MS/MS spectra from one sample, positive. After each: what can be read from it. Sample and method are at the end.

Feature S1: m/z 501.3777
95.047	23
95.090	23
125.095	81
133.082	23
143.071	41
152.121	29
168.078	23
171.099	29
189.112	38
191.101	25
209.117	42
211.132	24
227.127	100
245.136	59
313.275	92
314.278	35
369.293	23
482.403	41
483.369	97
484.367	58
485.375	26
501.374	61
Ion formula C28H53O7+; adduct and structure open. Another ion of the same compound would help confirm this. Observed at 7.9 min.

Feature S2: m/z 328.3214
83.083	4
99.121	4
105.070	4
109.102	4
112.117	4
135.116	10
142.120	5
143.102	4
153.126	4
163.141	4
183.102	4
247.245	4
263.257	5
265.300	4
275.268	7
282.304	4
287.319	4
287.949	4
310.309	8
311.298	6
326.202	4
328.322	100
Ion formula C20H42NO2+; adduct and structure open. Observed at 8.0 min.

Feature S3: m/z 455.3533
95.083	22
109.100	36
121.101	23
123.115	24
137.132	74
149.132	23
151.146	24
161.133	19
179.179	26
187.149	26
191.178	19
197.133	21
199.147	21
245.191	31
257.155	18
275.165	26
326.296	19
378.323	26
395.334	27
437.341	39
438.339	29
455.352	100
Ion formula C30H47O3+; adduct and structure open. Observed at 8.0 min.

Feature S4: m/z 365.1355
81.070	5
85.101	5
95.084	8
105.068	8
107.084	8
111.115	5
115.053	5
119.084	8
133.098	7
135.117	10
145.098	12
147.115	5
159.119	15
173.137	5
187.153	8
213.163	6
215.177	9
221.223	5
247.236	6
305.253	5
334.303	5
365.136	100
Ion formula C20H22NaO5+; adduct and structure open. Another ion of the same compound would help confirm this. Observed at 8.0 min.

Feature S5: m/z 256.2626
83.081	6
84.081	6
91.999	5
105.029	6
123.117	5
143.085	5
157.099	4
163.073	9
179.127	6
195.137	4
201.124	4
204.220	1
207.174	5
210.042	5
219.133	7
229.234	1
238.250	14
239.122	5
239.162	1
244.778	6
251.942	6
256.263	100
Tentative composition C16H34NO+. A better scan would help confirm this. Observed at 8.0 min.

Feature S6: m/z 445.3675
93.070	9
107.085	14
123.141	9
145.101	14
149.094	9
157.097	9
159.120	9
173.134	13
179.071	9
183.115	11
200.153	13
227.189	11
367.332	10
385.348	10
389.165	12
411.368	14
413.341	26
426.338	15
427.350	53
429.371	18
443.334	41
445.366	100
Tentative composition C29H49O3+. Observed at 8.1 min.

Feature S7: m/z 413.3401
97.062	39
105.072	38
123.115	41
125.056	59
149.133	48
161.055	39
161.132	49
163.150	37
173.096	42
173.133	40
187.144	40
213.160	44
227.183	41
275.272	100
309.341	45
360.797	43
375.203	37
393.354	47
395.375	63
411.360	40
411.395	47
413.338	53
Tentative composition C28H45O2+. Some main peaks are unassigned, so the spectrum may be mixed. Observed at 8.1 min.

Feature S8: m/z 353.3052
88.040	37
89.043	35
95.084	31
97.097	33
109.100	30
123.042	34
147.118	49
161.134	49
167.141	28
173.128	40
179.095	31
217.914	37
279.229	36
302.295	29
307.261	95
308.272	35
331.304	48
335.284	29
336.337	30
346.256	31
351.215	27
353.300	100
Losses from the precursor: C2H6O to 307.261. Fragments with one fitting formula: 109.100 C8H13+. Observed at 8.1 min.

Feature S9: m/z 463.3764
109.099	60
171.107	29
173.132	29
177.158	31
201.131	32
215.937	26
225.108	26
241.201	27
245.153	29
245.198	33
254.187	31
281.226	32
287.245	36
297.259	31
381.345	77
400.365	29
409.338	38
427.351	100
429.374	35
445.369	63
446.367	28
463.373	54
Tentative composition C29H51O4+. A better scan would help confirm this. Some main peaks are unassigned, so the spectrum may be mixed. Observed at 8.2 min.

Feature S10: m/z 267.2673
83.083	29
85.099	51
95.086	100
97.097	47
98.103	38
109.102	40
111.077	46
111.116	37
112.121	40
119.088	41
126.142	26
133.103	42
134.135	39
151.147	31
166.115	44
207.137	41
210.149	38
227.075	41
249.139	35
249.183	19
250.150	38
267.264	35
Tentative composition C18H35O+. Some main peaks are unassigned, so the spectrum may be mixed. Observed at 8.3 min.

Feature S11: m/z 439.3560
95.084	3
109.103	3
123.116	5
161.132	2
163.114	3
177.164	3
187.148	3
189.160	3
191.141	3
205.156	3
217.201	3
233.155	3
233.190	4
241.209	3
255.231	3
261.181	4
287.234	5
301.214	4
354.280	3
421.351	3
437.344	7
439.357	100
Tentative composition C30H47O2+. Observed at 8.3 min.

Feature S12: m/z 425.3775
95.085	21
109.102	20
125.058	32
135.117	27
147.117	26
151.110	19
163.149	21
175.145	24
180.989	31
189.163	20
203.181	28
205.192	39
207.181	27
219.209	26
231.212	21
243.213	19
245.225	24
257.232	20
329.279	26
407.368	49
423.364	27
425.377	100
Ion formula C30H49O+; adduct and structure open. Observed at 8.4 min.

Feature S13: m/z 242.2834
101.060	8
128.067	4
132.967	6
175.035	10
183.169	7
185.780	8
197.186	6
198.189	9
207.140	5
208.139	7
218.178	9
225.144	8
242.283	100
Tentative composition C16H36N+. A better scan would help confirm this. Observed at 8.6 min.

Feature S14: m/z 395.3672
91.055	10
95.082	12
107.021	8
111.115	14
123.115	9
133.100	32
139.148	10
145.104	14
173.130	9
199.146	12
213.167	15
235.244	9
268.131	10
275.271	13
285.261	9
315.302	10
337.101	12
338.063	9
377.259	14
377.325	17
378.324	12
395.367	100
Tentative composition C29H47+. Observed at 8.6 min.

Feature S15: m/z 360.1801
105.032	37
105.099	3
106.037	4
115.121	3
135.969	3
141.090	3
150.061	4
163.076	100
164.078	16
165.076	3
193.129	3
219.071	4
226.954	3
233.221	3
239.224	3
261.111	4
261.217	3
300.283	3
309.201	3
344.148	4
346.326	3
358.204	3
Tentative composition C20H26NO5+. A better scan would help confirm this. Observed at 8.6 min.

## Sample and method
Species: Homo sapiens
Mass spectrometer: maXis
Preparation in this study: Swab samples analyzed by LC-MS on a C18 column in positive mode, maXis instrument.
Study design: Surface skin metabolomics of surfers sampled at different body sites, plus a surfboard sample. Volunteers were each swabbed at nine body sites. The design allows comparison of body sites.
Method: C18 column, positive mode, maXis
Material: skin swab, nose
Project: Surferbiome London
Keywords: surferbiome, american gut
